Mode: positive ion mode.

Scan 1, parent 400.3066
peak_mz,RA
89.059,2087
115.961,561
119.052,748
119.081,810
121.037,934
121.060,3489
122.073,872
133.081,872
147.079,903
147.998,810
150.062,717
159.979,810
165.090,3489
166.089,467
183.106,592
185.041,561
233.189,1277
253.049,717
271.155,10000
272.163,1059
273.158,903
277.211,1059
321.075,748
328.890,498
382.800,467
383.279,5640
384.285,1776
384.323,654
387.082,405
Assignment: [M+NH4]+ of C22H38O5; best candidate, uncertain: Triton X-45(n=4), CC(C)(C)CC(C)(C)c1ccc(OCCOCCOCCOCCO)cc1. Class: Benzene and substituted derivatives. Confidence 0.67. tR 11.9 min.
Chance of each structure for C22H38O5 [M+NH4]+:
0.67 Triton X-45(n=4), CC(C)(C)CC(C)(C)c1ccc(OCCOCCOCCOCCO)cc1
0.33 other
Fragment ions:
383.279 C22H39O5+ (NH3 lost)
271.155 C14H23O5+
147.079 C10H11O+

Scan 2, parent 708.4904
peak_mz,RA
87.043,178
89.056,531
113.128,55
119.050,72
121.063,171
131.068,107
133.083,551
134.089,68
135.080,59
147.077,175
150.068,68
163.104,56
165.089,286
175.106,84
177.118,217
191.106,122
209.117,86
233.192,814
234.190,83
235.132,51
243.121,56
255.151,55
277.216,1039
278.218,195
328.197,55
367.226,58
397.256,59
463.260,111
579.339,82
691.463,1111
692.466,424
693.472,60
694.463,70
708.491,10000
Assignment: Ion C36H70NO12+, likely [M+NH4]+ of C36H66O12; structure open. This scan alone may not settle the call. Confidence 0.89. tR 11.9 min.
Chance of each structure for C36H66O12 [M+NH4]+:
0.25 Octoxynol-11, CC(C)(C)CC(C)(C)c1ccc(OCCOCCOCCOCCOCCOCCOCCOCCOCCOCCOCCO)cc1
0.24 CCCCCCCCc1ccc(OCCOCCOCCOCCOCCOCCOCCOCCOCCOCCOCCO)cc1
0.51 other
Fragment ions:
708.491 C36H70NO12+ precursor
691.463 C36H67O12+ (NH3 lost)
579.339 C28H51O12+
367.226 C24H31O3+
328.197 C13H30NO8+
277.216 C18H29O2+
243.121 C12H19O5+
235.132 C14H19O3+
209.117 C12H17O3+
191.106 C12H15O2+
135.080 C9H11O+
119.050 C8H7O+
87.043 C4H7O2+

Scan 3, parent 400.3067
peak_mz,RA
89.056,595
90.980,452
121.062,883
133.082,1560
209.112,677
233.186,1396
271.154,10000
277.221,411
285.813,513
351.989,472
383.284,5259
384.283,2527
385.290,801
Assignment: [M+NH4]+ of C22H38O5; best candidate, uncertain: Triton X-45(n=4), CC(C)(C)CC(C)(C)c1ccc(OCCOCCOCCOCCO)cc1. Class: Benzene and substituted derivatives. This scan alone may not settle the call. Confidence 0.52. tR 11.9 min.
Chance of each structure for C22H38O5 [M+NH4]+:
0.52 Triton X-45(n=4), CC(C)(C)CC(C)(C)c1ccc(OCCOCCOCCOCCO)cc1
0.48 other
Fragment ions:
271.154 C14H23O5+

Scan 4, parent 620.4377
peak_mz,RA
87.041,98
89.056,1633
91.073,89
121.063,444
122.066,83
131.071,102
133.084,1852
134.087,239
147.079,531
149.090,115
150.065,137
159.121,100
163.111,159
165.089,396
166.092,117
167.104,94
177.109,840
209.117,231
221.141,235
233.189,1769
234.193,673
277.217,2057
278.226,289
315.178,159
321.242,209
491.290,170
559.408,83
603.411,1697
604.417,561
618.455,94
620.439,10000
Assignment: [M+NH4]+ of C32H58O10; best candidate, uncertain: Igepal CA, CC(C)(C)CC(C)(C)c1ccc(OCCOCCOCCOCCOCCOCCOCCOCCOCCO)cc1. Class: Benzene and substituted derivatives. Confidence 0.58. tR 11.9 min.
Chance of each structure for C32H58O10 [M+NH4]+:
0.58 Igepal CA, CC(C)(C)CC(C)(C)c1ccc(OCCOCCOCCOCCOCCOCCOCCOCCOCCO)cc1
0.13 CCCCCCCCc1ccc(OCCOCCOCCOCCOCCOCCOCCOCCOCCO)cc1
0.29 other
Fragment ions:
620.439 C32H62NO10+ precursor
603.411 C32H59O10+ (NH3 lost)
321.242 C20H33O3+
315.178 C16H27O6+
277.217 C18H29O2+
209.117 C12H17O3+
163.111 C11H15O+
147.079 C10H11O+
131.071 C6H11O3+

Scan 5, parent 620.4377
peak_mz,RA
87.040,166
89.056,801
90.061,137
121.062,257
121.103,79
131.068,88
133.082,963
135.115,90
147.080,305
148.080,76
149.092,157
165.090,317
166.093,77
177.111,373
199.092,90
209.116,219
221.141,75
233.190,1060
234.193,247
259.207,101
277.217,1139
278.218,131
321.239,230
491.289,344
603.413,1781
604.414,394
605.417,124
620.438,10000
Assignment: [M+NH4]+ of C32H58O10; best candidate, uncertain: Igepal CA, CC(C)(C)CC(C)(C)c1ccc(OCCOCCOCCOCCOCCOCCOCCOCCOCCO)cc1. Class: Benzene and substituted derivatives. Confidence 0.59. tR 11.9 min.
Chance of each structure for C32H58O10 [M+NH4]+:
0.59 Igepal CA, CC(C)(C)CC(C)(C)c1ccc(OCCOCCOCCOCCOCCOCCOCCOCCOCCO)cc1
0.13 CCCCCCCCc1ccc(OCCOCCOCCOCCOCCOCCOCCOCCOCCO)cc1
0.28 other
Fragment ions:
620.438 C32H62NO10+ precursor
603.413 C32H59O10+ (NH3 lost)
321.239 C20H33O3+
277.217 C18H29O2+
259.207 C18H27O+
209.116 C12H17O3+
177.111 C8H17O4+
147.080 C10H11O+
135.115 C10H15+
131.068 C6H11O3+

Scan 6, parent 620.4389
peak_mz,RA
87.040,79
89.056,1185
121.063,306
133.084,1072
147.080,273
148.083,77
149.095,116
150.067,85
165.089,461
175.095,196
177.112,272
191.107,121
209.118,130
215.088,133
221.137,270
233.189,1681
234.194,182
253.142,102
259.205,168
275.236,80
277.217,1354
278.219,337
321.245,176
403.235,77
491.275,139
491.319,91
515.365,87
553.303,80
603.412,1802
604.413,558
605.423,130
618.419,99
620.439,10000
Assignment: [M+NH4]+ of C32H58O10; best candidate, uncertain: Igepal CA, CC(C)(C)CC(C)(C)c1ccc(OCCOCCOCCOCCOCCOCCOCCOCCOCCO)cc1. Class: Benzene and substituted derivatives. Confidence 0.58. tR 11.9 min.
Chance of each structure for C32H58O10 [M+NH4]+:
0.58 Igepal CA, CC(C)(C)CC(C)(C)c1ccc(OCCOCCOCCOCCOCCOCCOCCOCCOCCO)cc1
0.13 CCCCCCCCc1ccc(OCCOCCOCCOCCOCCOCCOCCOCCOCCO)cc1
0.29 other
Fragment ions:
620.439 C32H62NO10+ precursor
603.412 C32H59O10+ (NH3 lost)
491.319 C25H47O9+
403.235 C20H35O8+
277.217 C18H29O2+
275.236 C19H31O+
259.205 C18H27O+
253.142 C14H21O4+
221.137 C10H21O5+
191.107 C12H15O2+
177.112 C8H17O4+
175.095 C8H15O4+
149.095 C10H13O+
147.080 C10H11O+

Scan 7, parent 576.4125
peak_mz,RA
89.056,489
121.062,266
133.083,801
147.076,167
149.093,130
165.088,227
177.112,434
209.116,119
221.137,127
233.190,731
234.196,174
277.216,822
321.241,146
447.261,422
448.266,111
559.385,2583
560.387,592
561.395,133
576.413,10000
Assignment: [M+NH4]+ of C30H54O9; best candidate, uncertain: Anapoe-X-114, CC(C)(C)CC(C)(C)c1ccc(OCCOCCOCCOCCOCCOCCOCCOCCO)cc1. Class: Benzene and substituted derivatives. Confidence 0.58. tR 11.9 min.
Chance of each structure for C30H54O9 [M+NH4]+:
0.58 Anapoe-X-114, CC(C)(C)CC(C)(C)c1ccc(OCCOCCOCCOCCOCCOCCOCCOCCO)cc1
0.04 CCCCCCCCc1ccc(OCCOCCOCCOCCOCCOCCOCCOCCO)cc1
0.38 other
Fragment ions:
576.413 C30H58NO9+ precursor
559.385 C30H55O9+ (NH3 lost)
447.261 C22H39O9+
277.216 C18H29O2+
221.137 C10H21O5+
209.116 C12H17O3+
177.112 C8H17O4+

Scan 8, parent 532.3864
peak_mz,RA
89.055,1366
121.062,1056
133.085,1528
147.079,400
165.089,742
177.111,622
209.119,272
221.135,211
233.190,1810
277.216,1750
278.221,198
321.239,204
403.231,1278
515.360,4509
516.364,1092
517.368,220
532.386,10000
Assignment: Likely CC(C)(C)CC(C)(C)c1ccc(OCCOCCOCCOCCOCCOCCOCCO)cc1 (C28H50O8, [M+NH4]+). Class: Benzene and substituted derivatives. Confidence 0.75. tR 11.9 min.
Chance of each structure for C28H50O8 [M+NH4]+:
0.75 CC(C)(C)CC(C)(C)c1ccc(OCCOCCOCCOCCOCCOCCOCCO)cc1
0.04 CCCCCC(C)(C)c1ccc(OCCOCCOCCOCCOCCOCCOCCO)cc1
0.21 other
Fragment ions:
532.386 C28H54NO8+ precursor
515.360 C28H51O8+ (NH3 lost)
403.231 C20H35O8+
277.216 C18H29O2+
147.079 C10H11O+

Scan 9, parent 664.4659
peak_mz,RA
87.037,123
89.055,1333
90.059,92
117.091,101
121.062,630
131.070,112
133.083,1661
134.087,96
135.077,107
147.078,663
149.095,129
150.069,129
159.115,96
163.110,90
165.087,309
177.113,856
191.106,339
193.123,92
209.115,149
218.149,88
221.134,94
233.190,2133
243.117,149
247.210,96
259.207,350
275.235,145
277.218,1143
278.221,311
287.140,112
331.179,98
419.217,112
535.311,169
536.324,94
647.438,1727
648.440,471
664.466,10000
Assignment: [M+NH4]+ of C34H62O11; best candidate, uncertain: Oxtoxynol-10, CC(C)(C)CC(C)(C)c1ccc(OCCOCCOCCOCCOCCOCCOCCOCCOCCOCCO)cc1. tR 12.0 min.

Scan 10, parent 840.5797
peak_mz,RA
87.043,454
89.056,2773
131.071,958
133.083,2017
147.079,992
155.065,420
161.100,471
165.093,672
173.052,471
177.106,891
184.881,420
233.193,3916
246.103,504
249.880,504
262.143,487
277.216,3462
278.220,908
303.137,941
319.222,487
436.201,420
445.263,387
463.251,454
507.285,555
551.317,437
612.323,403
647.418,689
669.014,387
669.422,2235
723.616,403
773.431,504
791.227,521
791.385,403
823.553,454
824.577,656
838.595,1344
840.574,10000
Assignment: Mass differences fit NH3 to 823.553. By mass alone: 87.043 C4H7O2+. No confident formula. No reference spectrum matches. tR 12.0 min.

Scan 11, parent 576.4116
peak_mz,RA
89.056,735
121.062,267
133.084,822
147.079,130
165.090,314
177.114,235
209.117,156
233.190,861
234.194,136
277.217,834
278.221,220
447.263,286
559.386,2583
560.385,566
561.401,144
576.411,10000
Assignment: Likely Anapoe-X-114, CC(C)(C)CC(C)(C)c1ccc(OCCOCCOCCOCCOCCOCCOCCOCCO)cc1 (C30H54O9, [M+NH4]+). Class: Benzene and substituted derivatives. Confidence 0.75. tR 12.0 min.
Chance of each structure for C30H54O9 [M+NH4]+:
0.75 Anapoe-X-114, CC(C)(C)CC(C)(C)c1ccc(OCCOCCOCCOCCOCCOCCOCCOCCO)cc1
0.04 CCCCCCCCc1ccc(OCCOCCOCCOCCOCCOCCOCCOCCO)cc1
0.21 other
Fragment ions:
576.411 C30H58NO9+ precursor
559.386 C30H55O9+ (NH3 lost)
277.217 C18H29O2+
209.117 C12H17O3+
147.079 C10H11O+

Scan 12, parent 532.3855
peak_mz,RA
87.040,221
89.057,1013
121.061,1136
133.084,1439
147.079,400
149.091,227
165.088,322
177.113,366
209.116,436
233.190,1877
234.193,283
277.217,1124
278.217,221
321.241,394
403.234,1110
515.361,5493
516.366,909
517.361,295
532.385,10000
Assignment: Likely CC(C)(C)CC(C)(C)c1ccc(OCCOCCOCCOCCOCCOCCOCCO)cc1 (C28H50O8, [M+NH4]+). Class: Benzene and substituted derivatives. Confidence 0.76. tR 12.0 min.
Chance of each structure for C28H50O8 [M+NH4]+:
0.76 CC(C)(C)CC(C)(C)c1ccc(OCCOCCOCCOCCOCCOCCOCCO)cc1
0.04 CCCCCC(C)(C)c1ccc(OCCOCCOCCOCCOCCOCCOCCO)cc1
0.20 other
Fragment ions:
532.385 C28H54NO8+ precursor
515.361 C28H51O8+ (NH3 lost)
403.234 C20H35O8+
277.217 C18H29O2+
209.116 C12H17O3+
147.079 C10H11O+

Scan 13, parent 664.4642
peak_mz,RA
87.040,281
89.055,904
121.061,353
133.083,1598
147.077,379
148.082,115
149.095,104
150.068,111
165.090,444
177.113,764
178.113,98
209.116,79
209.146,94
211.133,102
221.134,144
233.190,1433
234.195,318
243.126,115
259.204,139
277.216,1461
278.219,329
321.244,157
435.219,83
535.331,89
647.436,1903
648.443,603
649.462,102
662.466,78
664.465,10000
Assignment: [M+NH4]+ of C34H62O11; best candidate, uncertain: Oxtoxynol-10, CC(C)(C)CC(C)(C)c1ccc(OCCOCCOCCOCCOCCOCCOCCOCCOCCOCCO)cc1. Class: Benzene and substituted derivatives. Confidence 0.59. tR 12.0 min.
Chance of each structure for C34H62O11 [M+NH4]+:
0.59 Oxtoxynol-10, CC(C)(C)CC(C)(C)c1ccc(OCCOCCOCCOCCOCCOCCOCCOCCOCCOCCO)cc1
0.10 CCCCCCCCc1ccc(OCCOCCOCCOCCOCCOCCOCCOCCOCCOCCO)cc1
0.04 CCCCCC(C)(C)c1ccc(OCCOCCOCCOCCOCCOCCOCCOCCOCCOCCO)cc1
0.27 other
Fragment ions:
664.465 C34H66NO11+ precursor
647.436 C34H63O11+ (NH3 lost)
435.219 C20H35O10+
277.216 C18H29O2+
259.204 C18H27O+
221.134 C17H17+
211.133 C12H19O3+
209.116 C12H17O3+
177.113 C8H17O4+
149.095 C10H13O+

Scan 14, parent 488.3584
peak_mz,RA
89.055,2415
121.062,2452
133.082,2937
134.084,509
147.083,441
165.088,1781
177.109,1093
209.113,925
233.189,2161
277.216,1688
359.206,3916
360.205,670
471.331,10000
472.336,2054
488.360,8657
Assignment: Likely CC(C)(C)CC(C)(C)c1ccc(OCCOCCOCCOCCOCCOCCO)cc1 (C26H46O7, [M+NH4]+). Class: Benzene and substituted derivatives. This scan alone may not settle the call. Confidence 0.73. tR 12.0 min.
Chance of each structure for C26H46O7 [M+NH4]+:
0.73 CC(C)(C)CC(C)(C)c1ccc(OCCOCCOCCOCCOCCOCCO)cc1
0.27 other
Fragment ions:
488.360 C26H50NO7+ precursor
471.331 C26H47O7+ (NH3 lost)
359.206 C18H31O7+

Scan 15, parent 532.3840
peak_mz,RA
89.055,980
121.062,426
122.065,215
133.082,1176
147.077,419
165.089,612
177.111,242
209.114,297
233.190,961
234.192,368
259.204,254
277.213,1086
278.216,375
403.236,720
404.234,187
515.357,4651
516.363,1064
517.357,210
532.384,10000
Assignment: [M+NH4]+ of C28H50O8; best candidate, uncertain: CC(C)(C)CC(C)(C)c1ccc(OCCOCCOCCOCCOCCOCCOCCO)cc1. Class: Benzene and substituted derivatives. This scan alone may not settle the call. Confidence 0.61. tR 12.0 min.
Chance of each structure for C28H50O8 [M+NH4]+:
0.61 CC(C)(C)CC(C)(C)c1ccc(OCCOCCOCCOCCOCCOCCOCCO)cc1
0.03 CCCCCCCCc1ccc(OCCOCCOCCOCCOCCOCCOCCO)cc1
0.36 other
Fragment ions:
532.384 C28H54NO8+ precursor
515.357 C28H51O8+ (NH3 lost)
277.213 C18H29O2+
259.204 C18H27O+

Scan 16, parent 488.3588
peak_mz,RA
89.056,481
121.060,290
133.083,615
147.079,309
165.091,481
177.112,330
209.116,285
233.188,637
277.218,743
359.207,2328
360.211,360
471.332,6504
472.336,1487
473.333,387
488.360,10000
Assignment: Likely CC(C)(C)CC(C)(C)c1ccc(OCCOCCOCCOCCOCCOCCO)cc1 (C26H46O7, [M+NH4]+). Class: Benzene and substituted derivatives. Confidence 0.76. tR 12.0 min.
Chance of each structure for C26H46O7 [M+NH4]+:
0.76 CC(C)(C)CC(C)(C)c1ccc(OCCOCCOCCOCCOCCOCCO)cc1
0.24 other
Fragment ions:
488.360 C26H50NO7+ precursor
471.332 C26H47O7+ (NH3 lost)
359.207 C18H31O7+
209.116 C12H17O3+
147.079 C10H11O+

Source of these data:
Organism: Citrus sinensis
Mass spectrometer: maXis 4G
Run details: material: leaf; extract: ethanol (100%)
Title: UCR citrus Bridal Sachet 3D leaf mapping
